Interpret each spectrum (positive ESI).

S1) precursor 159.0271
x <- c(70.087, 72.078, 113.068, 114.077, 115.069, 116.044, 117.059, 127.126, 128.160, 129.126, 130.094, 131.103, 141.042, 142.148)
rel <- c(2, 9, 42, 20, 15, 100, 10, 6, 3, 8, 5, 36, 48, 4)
Best ion formula, uncertain: C5H4N4NaO+. This ion alone may not settle the call. Much of the strong signal is not assigned to this ion. It comes off at 212 s.

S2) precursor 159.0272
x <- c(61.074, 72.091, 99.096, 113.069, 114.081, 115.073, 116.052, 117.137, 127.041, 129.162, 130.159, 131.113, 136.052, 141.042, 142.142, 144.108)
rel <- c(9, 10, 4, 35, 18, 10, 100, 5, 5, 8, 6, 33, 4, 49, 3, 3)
Best ion formula, uncertain: C5H4N4NaO+. This ion alone may not settle the call. Much of the strong signal is not assigned to this ion. It comes off at 214 s.

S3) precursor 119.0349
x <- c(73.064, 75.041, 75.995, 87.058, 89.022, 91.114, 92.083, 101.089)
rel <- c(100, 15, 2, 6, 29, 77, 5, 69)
Best ion formula, uncertain: C5H3N4+. This ion alone may not settle the call. Much of the strong signal is not assigned to this ion. It comes off at 215 s.

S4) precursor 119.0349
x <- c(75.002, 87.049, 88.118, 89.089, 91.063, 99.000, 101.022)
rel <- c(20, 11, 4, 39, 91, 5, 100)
Best ion formula, uncertain: C4H7O4+. This ion alone may not settle the call. Much of the strong signal is not assigned to this ion. It comes off at 217 s.

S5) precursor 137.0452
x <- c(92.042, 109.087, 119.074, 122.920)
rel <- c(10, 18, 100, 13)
Best ion formula, uncertain: C4H9O5+. A better scan would help confirm this. Much of the strong signal is not assigned to this ion. It comes off at 220 s.

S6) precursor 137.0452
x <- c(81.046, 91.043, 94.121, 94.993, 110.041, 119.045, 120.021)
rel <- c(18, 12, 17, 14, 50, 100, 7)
Best ion formula, uncertain: C4H9O5+. A better scan would help confirm this. Much of the strong signal is not assigned to this ion. It comes off at 221 s.

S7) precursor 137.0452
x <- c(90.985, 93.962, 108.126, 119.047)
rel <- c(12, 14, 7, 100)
Best ion formula, uncertain: C4H9O5+. A better scan would help confirm this. Much of the strong signal is not assigned to this ion. It comes off at 222 s.

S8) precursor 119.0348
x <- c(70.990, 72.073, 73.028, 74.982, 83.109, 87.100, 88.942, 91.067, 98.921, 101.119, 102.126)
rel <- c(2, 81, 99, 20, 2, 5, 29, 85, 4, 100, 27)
Best ion formula, uncertain: C4H7O4+. This ion alone may not settle the call. Much of the strong signal is not assigned to this ion. It comes off at 222 s.

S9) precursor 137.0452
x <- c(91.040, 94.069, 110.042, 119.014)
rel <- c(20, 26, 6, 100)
Best ion formula, uncertain: C4H9O5+. Much of the strong signal is not assigned to this ion. It comes off at 223 s.

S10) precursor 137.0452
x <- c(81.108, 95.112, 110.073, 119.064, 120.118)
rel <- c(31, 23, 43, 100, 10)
Best ion formula, uncertain: C5H5N4O+. A better scan would help confirm this. Much of the strong signal is not assigned to this ion. It comes off at 224 s.

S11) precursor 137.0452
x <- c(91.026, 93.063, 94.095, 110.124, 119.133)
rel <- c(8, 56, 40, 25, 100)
Best ion formula, uncertain: C5H5N4O+. A better scan would help confirm this. Much of the strong signal is not assigned to this ion. It comes off at 225 s.

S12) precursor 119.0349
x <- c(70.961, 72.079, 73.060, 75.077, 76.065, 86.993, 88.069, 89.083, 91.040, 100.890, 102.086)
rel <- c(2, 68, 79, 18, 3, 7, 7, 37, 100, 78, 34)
Best ion formula, uncertain: C5H3N4+. This ion alone may not settle the call. Much of the strong signal is not assigned to this ion. It comes off at 227 s.

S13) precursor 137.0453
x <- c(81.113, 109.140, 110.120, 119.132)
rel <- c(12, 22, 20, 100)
Best ion formula, uncertain: C4H9O5+. A better scan would help confirm this. Much of the strong signal is not assigned to this ion. It comes off at 227 s.

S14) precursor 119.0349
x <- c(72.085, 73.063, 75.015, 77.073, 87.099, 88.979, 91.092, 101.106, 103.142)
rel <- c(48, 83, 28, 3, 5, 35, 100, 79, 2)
Best ion formula, uncertain: C5H3N4+. This ion alone may not settle the call. Much of the strong signal is not assigned to this ion. It comes off at 229 s.

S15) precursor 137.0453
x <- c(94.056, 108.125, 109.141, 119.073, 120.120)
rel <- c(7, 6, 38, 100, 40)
Best ion formula, uncertain: C5H5N4O+. A better scan would help confirm this. Much of the strong signal is not assigned to this ion. It comes off at 229 s.

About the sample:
Species: Homo sapiens
MS platform: LTQ Orbitrap Velos (Thermo Scientific)
Preparation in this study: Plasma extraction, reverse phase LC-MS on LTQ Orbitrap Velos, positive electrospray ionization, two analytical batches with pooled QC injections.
This injection: material: maternal plasma
Data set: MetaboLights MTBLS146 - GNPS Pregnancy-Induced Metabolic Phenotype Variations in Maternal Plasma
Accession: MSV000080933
